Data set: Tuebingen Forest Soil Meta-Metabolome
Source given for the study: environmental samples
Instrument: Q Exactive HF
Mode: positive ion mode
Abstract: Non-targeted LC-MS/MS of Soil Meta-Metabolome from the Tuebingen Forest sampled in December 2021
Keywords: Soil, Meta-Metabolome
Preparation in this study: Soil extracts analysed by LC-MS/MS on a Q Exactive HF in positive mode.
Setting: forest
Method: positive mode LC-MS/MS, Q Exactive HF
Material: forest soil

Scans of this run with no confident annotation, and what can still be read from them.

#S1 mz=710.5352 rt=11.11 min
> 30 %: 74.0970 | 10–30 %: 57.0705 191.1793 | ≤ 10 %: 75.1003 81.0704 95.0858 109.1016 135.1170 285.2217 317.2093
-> Ion formula probably C44H72NO6+. (p = 0.59).
Assigned peaks: 57.0705 C4H9+ | 95.0858 C7H11+ | 191.1793 C14H23+

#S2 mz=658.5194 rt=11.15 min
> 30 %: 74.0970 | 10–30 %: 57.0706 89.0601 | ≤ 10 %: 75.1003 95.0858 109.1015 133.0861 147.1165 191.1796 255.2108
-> Small ions: 89.0601 C4H9O2+. Formula: undetermined. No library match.

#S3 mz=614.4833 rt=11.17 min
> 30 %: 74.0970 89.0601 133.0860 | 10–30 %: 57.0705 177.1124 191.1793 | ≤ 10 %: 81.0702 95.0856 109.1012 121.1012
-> Ion formula probably C31H68NO10+. A better scan would help confirm this. (p = 0.74).
Assigned peaks: 57.0705 C4H9+ | 81.0702 C6H9+ | 89.0601 C4H9O2+ | 95.0856 C7H11+ | 109.1012 C8H13+ | 177.1124 C8H17O4+ | 191.1793 C14H23+

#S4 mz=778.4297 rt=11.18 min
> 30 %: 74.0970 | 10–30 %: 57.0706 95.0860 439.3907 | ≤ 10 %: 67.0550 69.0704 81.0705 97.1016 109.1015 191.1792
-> Small ions: 109.1015 C8H13+, 95.0860 C7H11+. Formula: undetermined. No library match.

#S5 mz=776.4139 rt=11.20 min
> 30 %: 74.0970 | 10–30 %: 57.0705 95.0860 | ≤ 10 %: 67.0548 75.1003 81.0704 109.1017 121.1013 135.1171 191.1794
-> Small ions: 109.1017 C8H13+, 95.0860 C7H11+, 81.0704 C6H9+. Formula: undetermined. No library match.

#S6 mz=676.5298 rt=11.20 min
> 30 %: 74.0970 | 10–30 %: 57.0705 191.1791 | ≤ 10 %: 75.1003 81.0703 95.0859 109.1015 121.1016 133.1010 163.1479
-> Ion formula probably C44H70NO4+. (p = 0.53).
Assigned peaks: 57.0705 C4H9+ | 191.1791 C14H23+

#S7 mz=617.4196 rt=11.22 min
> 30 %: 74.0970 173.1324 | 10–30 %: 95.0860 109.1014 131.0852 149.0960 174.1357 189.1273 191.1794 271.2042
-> Ion formula probably C40H57O5+. The call may need more than this one scan. (p = 0.58).
Assigned peaks: 95.0860 C7H11+ | 109.1014 C8H13+ | 149.0960 C10H13O+ | 189.1273 C13H17O+ | 191.1794 C14H23+

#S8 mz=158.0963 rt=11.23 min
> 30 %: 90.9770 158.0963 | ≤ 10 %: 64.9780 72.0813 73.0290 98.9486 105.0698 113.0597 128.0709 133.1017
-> Ion formula probably C11H12N+. Possibly formed in the source.

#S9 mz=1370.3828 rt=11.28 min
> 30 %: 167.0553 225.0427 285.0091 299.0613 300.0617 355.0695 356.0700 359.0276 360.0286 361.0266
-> Likely siloxane background ion. (p = 0.95)

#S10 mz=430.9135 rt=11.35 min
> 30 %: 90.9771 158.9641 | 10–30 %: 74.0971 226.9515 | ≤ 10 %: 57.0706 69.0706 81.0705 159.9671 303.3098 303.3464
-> Likely salt cluster ion: C6H6O12Na7+. (p = 0.84)

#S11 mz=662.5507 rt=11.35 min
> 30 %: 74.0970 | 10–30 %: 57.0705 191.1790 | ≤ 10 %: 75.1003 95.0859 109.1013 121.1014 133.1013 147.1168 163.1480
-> Small ions: 163.1480 C12H19+, 109.1013 C8H13+, 95.0859 C7H11+. Formula: undetermined. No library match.

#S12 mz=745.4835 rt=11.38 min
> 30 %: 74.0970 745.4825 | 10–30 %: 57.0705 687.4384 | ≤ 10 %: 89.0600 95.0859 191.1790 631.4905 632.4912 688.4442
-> Small ions: 95.0859 C7H11+, 89.0600 C4H9O2+. Formula: undetermined. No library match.

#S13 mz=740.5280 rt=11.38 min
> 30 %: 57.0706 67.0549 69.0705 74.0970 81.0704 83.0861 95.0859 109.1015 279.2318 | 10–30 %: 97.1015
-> Small ions: 109.1015 C8H13+, 97.1015 C7H13+, 95.0859 C7H11+. Formula: undetermined. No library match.

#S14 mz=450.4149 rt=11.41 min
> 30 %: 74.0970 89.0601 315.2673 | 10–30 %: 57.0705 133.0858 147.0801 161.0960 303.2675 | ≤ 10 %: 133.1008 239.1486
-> Ion formula probably C25H56NO5+. (p = 0.66).
Assigned peaks: 57.0705 C4H9+

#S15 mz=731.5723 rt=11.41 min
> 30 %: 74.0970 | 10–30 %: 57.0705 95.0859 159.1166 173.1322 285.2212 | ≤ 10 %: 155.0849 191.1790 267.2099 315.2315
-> Small ions: 95.0859 C7H11+. Formula: undetermined. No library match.

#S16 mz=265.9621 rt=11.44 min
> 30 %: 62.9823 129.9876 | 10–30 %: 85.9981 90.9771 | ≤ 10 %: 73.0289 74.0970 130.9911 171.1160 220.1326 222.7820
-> Likely inorganic or metal-containing ion. (p = 0.80)

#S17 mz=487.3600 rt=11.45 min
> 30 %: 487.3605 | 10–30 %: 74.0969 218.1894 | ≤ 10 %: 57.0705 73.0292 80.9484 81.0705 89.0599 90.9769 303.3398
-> Ion formula C25H52NaO7+; adduct and structure open. Another ion of the same compound would help confirm this.

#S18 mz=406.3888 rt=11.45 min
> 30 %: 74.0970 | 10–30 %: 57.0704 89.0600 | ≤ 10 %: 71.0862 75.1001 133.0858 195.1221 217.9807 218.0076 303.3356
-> Ion formula probably C23H52NO4+. (p = 0.78).
Assigned peaks: 57.0704 C4H9+

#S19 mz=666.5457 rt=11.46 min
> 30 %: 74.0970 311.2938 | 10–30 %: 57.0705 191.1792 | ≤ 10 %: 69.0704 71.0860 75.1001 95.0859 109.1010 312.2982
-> Ion formula probably C43H72NO4+. (p = 0.59).
Assigned peaks: 57.0705 C4H9+ | 69.0704 C5H9+ | 71.0860 C5H11+ | 95.0859 C7H11+ | 109.1010 C8H13+ | 191.1792 C14H23+ | 311.2938 C20H39O2+

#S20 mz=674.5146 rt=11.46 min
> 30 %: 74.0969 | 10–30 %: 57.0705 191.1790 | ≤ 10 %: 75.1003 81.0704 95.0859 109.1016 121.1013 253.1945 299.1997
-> Small ions: 74.0969 C4H12N+. Ranked ion formulas (unconfirmed): C44H68NO4+, score 0.27. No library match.

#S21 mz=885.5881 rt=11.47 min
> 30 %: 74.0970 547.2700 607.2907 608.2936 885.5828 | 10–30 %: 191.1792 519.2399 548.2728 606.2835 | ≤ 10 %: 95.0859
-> Small ions: 95.0859 C7H11+. Formula: undetermined. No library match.

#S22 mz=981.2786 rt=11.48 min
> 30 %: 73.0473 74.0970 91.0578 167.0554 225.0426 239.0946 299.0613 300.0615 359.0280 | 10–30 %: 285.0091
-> Likely siloxane background ion. (p = 0.95)

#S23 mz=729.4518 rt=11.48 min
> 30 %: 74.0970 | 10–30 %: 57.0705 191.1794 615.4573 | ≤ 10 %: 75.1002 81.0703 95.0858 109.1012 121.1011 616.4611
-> Small ions: 95.0858 C7H11+, 81.0703 C6H9+. Formula: undetermined. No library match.

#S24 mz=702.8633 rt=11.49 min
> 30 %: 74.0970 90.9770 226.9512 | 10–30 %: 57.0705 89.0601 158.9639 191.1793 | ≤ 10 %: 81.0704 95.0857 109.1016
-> Small ions: 109.1016 C8H13+, 95.0857 C7H11+, 89.0601 C4H9O2+, 81.0704 C6H9+. Formula: undetermined. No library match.

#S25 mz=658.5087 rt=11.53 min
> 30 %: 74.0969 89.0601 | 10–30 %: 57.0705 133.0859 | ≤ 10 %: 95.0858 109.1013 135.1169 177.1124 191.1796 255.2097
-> Ion formula C33H72NO11+; adduct and structure open. Likely class: Organooxygen compounds. A better scan would help confirm this. (p = 0.95).
Assigned peaks: 57.0705 C4H9+ | 89.0601 C4H9O2+ | 95.0858 C7H11+ | 109.1013 C8H13+ | 177.1124 C8H17O4+ | 191.1796 C14H23+

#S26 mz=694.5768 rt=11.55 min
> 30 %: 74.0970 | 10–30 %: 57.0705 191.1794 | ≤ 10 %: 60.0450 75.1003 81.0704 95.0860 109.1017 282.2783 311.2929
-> Small ions: 109.1017 C8H13+, 95.0860 C7H11+. Formula: undetermined. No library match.

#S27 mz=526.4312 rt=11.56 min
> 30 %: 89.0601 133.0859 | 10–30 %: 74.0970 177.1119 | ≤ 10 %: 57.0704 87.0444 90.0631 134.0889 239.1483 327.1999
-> Ion formula probably C27H60NO8+. Likely class: Organooxygen compounds. (p = 0.62).
Structure candidates for C27H56O8 [M+NH4]+, most likely first: CCCCCCCCCCCCCOCCOCCOCCOCCOCCOCCOCCO: 24% | CC(C)CCCCCCCCCCOCCOCCOCCOCCOCCOCCOCCO: 3% | CCCCCCCCCCCC(C)OCCOCCOCCOCCOCCOCCOCCO (in silico): 3% | something else: 70%

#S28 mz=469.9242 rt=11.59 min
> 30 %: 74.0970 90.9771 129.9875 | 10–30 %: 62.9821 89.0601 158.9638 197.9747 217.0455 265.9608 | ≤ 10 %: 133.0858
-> Likely inorganic or metal-containing ion. (p = 0.80)

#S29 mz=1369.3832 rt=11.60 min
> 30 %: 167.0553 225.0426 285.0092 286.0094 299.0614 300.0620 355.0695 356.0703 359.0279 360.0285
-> Likely siloxane background ion. (p = 0.95)

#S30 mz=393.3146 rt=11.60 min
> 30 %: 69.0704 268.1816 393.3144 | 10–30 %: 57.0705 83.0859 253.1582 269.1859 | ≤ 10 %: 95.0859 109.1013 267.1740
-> Tentatively Ergosta-4,6,8(14),22-tetraen-3-one, CC(C)C(C)C=CC(C)C1CCC2=C3C=CC4=CC(=O)CCC4(C)C3CCC21C (C28H40O, [M+H]+). (p = 0.67).
Assigned peaks: 57.0705 C4H9+ | 69.0704 C5H9+ | 83.0859 C6H11+ | 95.0859 C7H11+ | 109.1013 C8H13+ | 253.1582 C18H21O+ | 267.1740 C19H23O+ | 268.1816 C19H24O+• | 393.3144 C28H41O+ (precursor)
Structure candidates for C28H40O [M+H]+, most likely first: Ergosta-4,6,8(14),22-tetraen-3-one, CC(C)C(C)C=CC(C)C1CCC2=C3C=CC4=CC(=O)CCC4(C)C3CCC21C: 67% | something else: 33%

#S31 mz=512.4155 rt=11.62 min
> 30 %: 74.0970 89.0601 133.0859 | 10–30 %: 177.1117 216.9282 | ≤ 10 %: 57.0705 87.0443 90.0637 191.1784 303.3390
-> Ion formula probably C26H58NO8+. Likely class: Organooxygen compounds. (p = 0.89).
Assigned peaks: 57.0705 C4H9+ | 87.0443 C4H7O2+ | 89.0601 C4H9O2+ | 177.1117 C8H17O4+

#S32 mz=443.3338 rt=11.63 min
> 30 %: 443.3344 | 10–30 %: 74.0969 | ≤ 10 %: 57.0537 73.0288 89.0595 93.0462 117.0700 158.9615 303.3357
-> Ion formula C23H48NaO6+; adduct and structure open. Another ion of the same compound would help confirm this.

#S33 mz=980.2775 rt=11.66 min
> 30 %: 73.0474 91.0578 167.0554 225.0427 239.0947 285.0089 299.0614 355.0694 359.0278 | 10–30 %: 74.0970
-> Likely siloxane background ion. (p = 0.95)

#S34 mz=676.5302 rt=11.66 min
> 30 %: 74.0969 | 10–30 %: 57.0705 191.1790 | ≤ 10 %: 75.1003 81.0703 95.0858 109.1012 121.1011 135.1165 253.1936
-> Ion formula probably C44H70NO4+. (p = 0.53).
Assigned peaks: 57.0705 C4H9+ | 191.1790 C14H23+
